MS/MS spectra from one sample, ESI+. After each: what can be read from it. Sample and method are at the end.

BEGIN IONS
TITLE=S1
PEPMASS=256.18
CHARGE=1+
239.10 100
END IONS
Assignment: Ion formula probably C10H26NO6+. Another ion of the same compound would help confirm this. Observed at 982 s. CE 35.

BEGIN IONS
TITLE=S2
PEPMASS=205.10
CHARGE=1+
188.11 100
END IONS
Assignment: Ion formula C11H13N2O2+; adduct and structure open. A better scan would help confirm this. Observed at 1045 s. CE 35.

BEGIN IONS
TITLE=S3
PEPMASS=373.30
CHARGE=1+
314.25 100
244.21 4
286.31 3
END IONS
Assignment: Ion formula probably C22H37N4O+. A better scan would help confirm this. (p = 0.85). Observed at 1041 s. CE 35.

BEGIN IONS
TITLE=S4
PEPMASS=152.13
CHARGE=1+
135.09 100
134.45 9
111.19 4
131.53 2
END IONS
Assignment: Ion formula probably C6H18NO3+. Another ion of the same compound would help confirm this. Observed at 1053 s. CE 35.

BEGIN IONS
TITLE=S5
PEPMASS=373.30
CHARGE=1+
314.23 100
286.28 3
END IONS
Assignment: Ion formula probably C22H37N4O+. A better scan would help confirm this. Observed at 1036 s. CE 35.

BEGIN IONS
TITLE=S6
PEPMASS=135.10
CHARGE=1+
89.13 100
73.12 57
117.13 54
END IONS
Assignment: Ion formula probably C6H15O3+. A better scan would help confirm this. Observed at 1053 s. CE 35.

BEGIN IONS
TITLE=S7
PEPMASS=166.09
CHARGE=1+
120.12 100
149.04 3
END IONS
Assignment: Ion formula probably C9H12NO2+. Observed at 901 s. CE 35.

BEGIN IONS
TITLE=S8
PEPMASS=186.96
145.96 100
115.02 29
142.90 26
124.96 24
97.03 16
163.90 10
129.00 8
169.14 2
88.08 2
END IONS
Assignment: Reads as inorganic or metal-containing ion. A better scan would help confirm this. (p = 0.78). Observed at 995 s. CE 35.

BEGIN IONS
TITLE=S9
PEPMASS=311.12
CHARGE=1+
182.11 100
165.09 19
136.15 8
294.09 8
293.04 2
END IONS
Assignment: Ion formula probably C14H19N2O6+. A better scan would help confirm this. Observed at 903 s. CE 35.

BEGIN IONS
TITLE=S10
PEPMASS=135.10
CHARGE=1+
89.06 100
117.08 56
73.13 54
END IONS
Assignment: Ion formula probably C6H15O3+. Observed at 1043 s. CE 35.

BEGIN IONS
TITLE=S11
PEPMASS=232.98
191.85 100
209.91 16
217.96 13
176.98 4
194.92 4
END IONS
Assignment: Reads as inorganic or metal-containing ion. (p = 0.65). Observed at 968 s. CE 35.

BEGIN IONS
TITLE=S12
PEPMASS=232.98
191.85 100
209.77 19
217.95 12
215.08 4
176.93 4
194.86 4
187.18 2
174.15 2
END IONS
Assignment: Reads as inorganic or metal-containing ion. A better scan would help confirm this. (p = 0.78). Observed at 936 s. CE 35.

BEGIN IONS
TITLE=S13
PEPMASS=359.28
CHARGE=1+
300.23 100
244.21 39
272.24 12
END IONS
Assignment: Ion formula probably C21H35N4O+. A better scan would help confirm this. Observed at 958 s. CE 35.

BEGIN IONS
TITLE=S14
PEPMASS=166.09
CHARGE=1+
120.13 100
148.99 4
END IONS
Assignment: Ion formula probably C9H12NO2+. A better scan would help confirm this. Observed at 898 s. CE 35.

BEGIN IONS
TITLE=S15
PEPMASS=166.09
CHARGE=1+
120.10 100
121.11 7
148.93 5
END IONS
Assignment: Ion formula probably C9H12NO2+. A better scan would help confirm this. Observed at 896 s. CE 35.

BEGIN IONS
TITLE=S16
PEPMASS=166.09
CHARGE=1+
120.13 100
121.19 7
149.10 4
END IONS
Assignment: Ion formula probably C9H12NO2+. A better scan would help confirm this. Observed at 895 s. CE 35.

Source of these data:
Listed for the study as a whole: Physcomitrium patens, blank sample
MS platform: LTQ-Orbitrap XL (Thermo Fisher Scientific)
Run details: strain: Gransden; treatment: 18O treatment; organism: Physcomitrium patens; tissue: gametophore
Dataset: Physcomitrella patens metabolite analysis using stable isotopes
